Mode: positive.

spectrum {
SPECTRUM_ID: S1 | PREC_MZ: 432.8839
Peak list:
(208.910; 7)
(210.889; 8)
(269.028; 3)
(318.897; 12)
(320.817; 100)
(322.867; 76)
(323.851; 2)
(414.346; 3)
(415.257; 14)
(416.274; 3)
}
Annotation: Likely inorganic or metal-containing ion. A better scan would help confirm this. Confidence 0.78. It comes off at 90.0 min.

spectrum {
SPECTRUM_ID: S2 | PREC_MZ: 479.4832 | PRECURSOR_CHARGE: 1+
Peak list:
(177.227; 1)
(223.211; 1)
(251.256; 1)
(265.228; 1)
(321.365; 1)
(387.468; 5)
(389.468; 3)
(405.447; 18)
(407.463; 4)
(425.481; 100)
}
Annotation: Tentative composition C32H63O2+. A better scan would help confirm this. Some main peaks are unassigned, so the spectrum may be mixed. It comes off at 68.5 min.

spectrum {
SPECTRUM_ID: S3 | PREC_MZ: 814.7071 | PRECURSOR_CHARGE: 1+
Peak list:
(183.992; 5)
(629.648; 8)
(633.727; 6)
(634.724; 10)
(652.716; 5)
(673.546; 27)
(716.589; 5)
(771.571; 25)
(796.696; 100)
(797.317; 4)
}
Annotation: Tentative composition C48H96NO8+. A better scan would help confirm this. It comes off at 63.2 min.

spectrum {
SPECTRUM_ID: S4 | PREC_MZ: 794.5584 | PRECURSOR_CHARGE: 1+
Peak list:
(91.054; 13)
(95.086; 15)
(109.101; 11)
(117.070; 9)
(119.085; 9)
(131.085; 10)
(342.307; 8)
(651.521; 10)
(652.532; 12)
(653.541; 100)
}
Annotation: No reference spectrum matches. No formula scored well. Precursor loses C2H8NO4P to 653.541. By mass alone: 131.085 C10H11+, 119.085 C9H11+, 117.070 C9H9+, 109.101 C8H13+, 95.086 C7H11+, 91.054 C7H7+. It comes off at 55.4 min.

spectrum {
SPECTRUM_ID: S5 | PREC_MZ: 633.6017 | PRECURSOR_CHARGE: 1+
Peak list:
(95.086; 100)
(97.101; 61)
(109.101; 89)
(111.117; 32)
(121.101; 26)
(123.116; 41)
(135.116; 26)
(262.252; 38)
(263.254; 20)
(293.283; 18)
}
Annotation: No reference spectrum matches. No formula scored well. By mass alone: 135.116 C10H15+, 123.116 C9H15+, 121.101 C9H13+, 111.117 C8H15+, 109.101 C8H13+, 97.101 C7H13+, 95.086 C7H11+. It comes off at 59.7 min.

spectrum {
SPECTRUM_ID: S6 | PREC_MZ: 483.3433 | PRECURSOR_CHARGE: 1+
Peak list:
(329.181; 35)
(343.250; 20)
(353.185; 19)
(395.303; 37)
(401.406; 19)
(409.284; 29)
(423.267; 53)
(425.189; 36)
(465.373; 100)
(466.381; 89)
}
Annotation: Tentative composition C29H48NaO4+. Another ion of the same compound would help confirm this. It comes off at 81.2 min.

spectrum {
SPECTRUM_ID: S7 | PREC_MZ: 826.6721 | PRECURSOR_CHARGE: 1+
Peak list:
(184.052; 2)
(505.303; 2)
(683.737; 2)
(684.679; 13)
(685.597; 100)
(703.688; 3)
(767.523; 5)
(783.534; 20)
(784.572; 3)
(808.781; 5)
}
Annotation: Tentative composition C48H92NO9+. Another ion of the same compound would help confirm this. Confidence 0.56. It comes off at 60.0 min.
Peak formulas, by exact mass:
  684.679 = C47H88O2+•
  685.597 = C41H81O7+

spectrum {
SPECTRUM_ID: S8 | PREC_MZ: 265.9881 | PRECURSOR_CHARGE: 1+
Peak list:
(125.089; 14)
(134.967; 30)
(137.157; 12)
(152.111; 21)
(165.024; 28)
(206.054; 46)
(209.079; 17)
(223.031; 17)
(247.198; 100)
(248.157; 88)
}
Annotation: Likely inorganic or metal-containing ion. A better scan would help confirm this. Confidence 0.78. It comes off at 89.6 min.

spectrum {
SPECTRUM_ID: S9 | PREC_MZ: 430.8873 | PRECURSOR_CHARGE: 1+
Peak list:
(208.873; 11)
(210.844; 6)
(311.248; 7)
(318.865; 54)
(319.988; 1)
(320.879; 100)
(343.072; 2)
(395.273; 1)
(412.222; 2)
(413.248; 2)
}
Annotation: Likely inorganic or metal-containing ion. A better scan would help confirm this. Confidence 0.78. It comes off at 89.5 min.

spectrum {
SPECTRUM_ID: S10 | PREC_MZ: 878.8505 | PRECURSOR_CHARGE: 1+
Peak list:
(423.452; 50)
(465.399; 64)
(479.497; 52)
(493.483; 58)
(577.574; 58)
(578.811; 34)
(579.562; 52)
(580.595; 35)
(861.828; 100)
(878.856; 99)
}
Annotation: Tentative composition C56H112NO5+. It comes off at 71.8 min.

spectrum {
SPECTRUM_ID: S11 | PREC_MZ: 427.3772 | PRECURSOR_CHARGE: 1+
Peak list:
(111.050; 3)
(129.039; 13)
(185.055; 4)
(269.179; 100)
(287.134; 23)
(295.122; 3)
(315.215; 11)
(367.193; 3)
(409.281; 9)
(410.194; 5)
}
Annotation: The ion is C26H51O4+. A better scan would help confirm this. Some main peaks are unassigned, so the spectrum may be mixed. It comes off at 82.0 min.

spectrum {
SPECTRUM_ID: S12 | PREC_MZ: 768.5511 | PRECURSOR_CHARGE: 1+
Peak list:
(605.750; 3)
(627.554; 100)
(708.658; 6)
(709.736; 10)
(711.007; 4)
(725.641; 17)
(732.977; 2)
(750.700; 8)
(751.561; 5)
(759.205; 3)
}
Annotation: Tentative composition C43H79NO8P+. It comes off at 77.2 min.

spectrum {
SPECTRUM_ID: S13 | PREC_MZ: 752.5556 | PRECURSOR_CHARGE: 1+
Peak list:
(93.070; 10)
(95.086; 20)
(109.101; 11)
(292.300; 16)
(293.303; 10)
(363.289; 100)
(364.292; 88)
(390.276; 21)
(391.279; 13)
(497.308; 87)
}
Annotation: The ion is C43H79NO7P+. It comes off at 56.3 min.

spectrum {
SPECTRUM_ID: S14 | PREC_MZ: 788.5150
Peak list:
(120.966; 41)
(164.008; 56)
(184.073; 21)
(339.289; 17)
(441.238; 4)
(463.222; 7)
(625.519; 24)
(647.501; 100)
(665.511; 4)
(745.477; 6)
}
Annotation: Tentative composition C43H76NNaO8P+. Likely class: Glycerophospholipids. Confidence 0.84. It comes off at 53.2 min.
Peak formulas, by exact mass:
  164.008 = C2H8NNaO4P+
  339.289 = C21H39O3+
  745.477 = C41H71NaO8P+

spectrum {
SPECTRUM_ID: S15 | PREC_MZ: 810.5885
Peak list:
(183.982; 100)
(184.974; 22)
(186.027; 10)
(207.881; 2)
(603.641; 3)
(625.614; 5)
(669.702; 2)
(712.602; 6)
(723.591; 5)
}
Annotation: Tentative composition C46H83NO8P+. What was isolated is the M+2 isotope of that ion. It comes off at 51.6 min.

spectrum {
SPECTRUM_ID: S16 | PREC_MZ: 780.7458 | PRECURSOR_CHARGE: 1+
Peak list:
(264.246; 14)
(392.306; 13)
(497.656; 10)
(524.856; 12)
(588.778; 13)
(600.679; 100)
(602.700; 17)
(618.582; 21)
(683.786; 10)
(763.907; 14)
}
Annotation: Tentative composition C49H98NO5+. A better scan would help confirm this. It comes off at 68.5 min.

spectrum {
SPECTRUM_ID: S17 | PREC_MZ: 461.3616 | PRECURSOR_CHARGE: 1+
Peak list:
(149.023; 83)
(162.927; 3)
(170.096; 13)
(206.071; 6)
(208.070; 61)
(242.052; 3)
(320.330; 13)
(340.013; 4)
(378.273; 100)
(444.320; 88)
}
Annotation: The ion is C29H49O4+. It comes off at 51.2 min.

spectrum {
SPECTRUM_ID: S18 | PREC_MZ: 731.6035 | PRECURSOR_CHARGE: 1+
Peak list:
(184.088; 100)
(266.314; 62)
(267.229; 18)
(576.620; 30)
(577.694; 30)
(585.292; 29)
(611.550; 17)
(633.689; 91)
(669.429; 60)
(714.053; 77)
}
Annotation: Tentative composition C41H84N2O6P+. It comes off at 54.7 min.

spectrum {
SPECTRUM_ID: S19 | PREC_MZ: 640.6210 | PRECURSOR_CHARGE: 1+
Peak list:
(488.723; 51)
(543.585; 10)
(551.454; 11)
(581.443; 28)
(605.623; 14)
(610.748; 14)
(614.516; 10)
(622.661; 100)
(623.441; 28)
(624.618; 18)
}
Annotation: Tentative composition C40H82NO4+. Some main peaks are unassigned, so the spectrum may be mixed. It comes off at 70.1 min.

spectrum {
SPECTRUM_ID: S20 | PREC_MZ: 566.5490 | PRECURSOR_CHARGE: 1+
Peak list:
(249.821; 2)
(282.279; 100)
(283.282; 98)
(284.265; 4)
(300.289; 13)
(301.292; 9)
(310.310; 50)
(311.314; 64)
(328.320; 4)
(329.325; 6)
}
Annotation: Tentative composition C36H72NO3+. A better scan would help confirm this. Confidence 0.69. It comes off at 61.4 min.
Peak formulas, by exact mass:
  282.279 = C18H36NO+
  300.289 = C18H38NO2+
  310.310 = C20H40NO+
  328.320 = C20H42NO2+

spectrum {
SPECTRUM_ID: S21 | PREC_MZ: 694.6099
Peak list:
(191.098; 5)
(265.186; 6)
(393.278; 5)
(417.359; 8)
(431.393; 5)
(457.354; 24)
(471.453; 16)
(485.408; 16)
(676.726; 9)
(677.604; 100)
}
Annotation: The ion is C46H80NO3+. A better scan would help confirm this. Some main peaks are unassigned, so the spectrum may be mixed. It comes off at 70.2 min.

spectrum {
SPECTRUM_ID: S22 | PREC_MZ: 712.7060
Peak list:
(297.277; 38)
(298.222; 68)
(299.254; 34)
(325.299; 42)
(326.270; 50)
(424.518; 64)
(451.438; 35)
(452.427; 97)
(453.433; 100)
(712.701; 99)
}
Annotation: Tentative composition C45H92NO4+. What was isolated is the M+2 isotope of that ion. It comes off at 71.7 min.

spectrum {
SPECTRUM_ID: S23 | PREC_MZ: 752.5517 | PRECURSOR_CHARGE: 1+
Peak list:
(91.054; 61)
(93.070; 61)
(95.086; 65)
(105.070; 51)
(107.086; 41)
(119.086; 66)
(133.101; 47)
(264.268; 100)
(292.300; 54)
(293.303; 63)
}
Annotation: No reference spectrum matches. No formula scored well. By mass alone: 133.101 C10H13+, 119.086 C9H11+, 107.086 C8H11+, 105.070 C8H9+, 95.086 C7H11+, 93.070 C7H9+, 91.054 C7H7+. Often a marker: 91.054 (benzyl or tropylium); isomers are possible. It comes off at 54.8 min.

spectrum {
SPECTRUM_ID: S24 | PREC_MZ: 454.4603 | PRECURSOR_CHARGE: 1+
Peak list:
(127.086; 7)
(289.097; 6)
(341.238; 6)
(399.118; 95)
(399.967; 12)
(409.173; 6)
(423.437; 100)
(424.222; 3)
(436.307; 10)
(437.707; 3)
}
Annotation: Tentative composition C29H60NO2+. A better scan would help confirm this. Some main peaks are unassigned, so the spectrum may be mixed. It comes off at 62.1 min.

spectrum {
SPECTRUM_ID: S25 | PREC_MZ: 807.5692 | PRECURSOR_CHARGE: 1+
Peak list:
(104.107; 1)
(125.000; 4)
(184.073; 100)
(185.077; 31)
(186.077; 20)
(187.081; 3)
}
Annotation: A weak lead: PC 38:6, C46H80NO8P, [M+H]+. What was isolated is the M+1 isotope of that ion. Confidence 0.62. It comes off at 50.0 min.

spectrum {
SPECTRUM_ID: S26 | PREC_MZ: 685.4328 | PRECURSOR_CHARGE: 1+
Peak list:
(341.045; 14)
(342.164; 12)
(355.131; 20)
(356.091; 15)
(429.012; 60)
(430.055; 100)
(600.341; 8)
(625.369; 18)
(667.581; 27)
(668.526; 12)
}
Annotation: The ion is C42H63NaO4P+. Another ion of the same compound would help confirm this. It comes off at 86.2 min.

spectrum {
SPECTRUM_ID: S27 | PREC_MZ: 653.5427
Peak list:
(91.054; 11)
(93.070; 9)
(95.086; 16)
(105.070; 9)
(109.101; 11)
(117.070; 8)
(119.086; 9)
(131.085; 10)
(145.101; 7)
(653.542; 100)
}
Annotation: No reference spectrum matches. Formula candidates: C38H73N2O6+, score 0.21. By mass alone: 145.101 C11H13+, 131.085 C10H11+, 119.086 C9H11+, 117.070 C9H9+, 109.101 C8H13+, 105.070 C8H9+, 95.086 C7H11+, 93.070 C7H9+, 91.054 C7H7+. Often a marker: 91.054 (benzyl or tropylium); isomers are possible. It comes off at 55.5 min.

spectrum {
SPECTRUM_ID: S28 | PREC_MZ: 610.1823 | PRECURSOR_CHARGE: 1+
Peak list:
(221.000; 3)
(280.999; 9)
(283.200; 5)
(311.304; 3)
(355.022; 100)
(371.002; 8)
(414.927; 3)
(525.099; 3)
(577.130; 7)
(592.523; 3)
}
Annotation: Likely siloxane background ion. A better scan would help confirm this. Confidence 0.93. It comes off at 85.7 min.

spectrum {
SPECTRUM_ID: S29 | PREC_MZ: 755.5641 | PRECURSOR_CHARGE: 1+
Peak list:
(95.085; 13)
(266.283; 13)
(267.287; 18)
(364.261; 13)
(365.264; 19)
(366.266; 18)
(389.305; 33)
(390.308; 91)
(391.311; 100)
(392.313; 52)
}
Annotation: Tentative composition C42H80N2O7P+. Another ion of the same compound would help confirm this. Confidence 0.55. It comes off at 56.8 min.
Peak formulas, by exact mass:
  95.085 = C7H11+
  266.283 = C18H36N+
  364.261 = C18H39NO4P+
  389.305 = C25H41O3+

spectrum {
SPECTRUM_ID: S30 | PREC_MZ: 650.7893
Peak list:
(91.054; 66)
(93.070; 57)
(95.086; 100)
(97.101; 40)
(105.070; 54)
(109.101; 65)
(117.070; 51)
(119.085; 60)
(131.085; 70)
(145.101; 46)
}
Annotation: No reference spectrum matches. No formula scored well. By mass alone: 145.101 C11H13+, 131.085 C10H11+, 119.085 C9H11+, 117.070 C9H9+, 109.101 C8H13+, 105.070 C8H9+, 97.101 C7H13+, 95.086 C7H11+, 93.070 C7H9+, 91.054 C7H7+. Often a marker: 91.054 (benzyl or tropylium); isomers are possible. It comes off at 55.6 min.

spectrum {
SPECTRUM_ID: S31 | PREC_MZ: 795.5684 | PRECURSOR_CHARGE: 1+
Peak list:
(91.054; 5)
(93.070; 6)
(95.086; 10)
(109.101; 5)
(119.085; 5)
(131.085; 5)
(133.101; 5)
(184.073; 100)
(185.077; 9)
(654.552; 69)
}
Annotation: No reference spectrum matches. No formula scored well. Precursor loses C2H8NO4P to 654.552. By mass alone: 133.101 C10H13+, 119.085 C9H11+, 109.101 C8H13+, 95.086 C7H11+, 93.070 C7H9+, 91.054 C7H7+. It comes off at 56.5 min.

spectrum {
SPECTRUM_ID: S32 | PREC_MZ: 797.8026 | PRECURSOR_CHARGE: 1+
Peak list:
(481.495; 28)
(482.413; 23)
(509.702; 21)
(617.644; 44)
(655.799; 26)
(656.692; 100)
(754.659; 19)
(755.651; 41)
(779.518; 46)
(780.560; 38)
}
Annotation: Tentative composition C50H105N2O4+. Another ion of the same compound would help confirm this. It comes off at 73.8 min.

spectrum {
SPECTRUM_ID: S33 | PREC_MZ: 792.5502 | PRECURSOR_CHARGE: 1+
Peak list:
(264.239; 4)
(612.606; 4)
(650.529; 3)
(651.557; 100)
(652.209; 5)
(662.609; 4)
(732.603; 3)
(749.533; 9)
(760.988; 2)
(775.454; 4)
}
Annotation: Tentative composition C45H79NO8P+. A better scan would help confirm this. It comes off at 90.1 min.

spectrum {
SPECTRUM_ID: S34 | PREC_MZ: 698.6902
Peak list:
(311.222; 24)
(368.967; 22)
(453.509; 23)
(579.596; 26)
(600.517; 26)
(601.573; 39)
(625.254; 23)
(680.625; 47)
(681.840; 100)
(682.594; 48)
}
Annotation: Tentative composition C44H90NO4+. What was isolated is the M+2 isotope of that ion. It comes off at 71.2 min.

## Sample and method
Organism or sample type: Mus musculus
Mass spectrometer: LTQ Orbitrap Velos
Method: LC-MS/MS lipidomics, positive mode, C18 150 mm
Extract: MPLEx chloroform/methanol, lipid phase
Treatment: West Nile virus E218A mutant
Strain: C57BL/6J
Material: brain cortex
Time: 6 days
Project: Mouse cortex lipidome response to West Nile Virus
Tags: omics, lipidomics, WNV
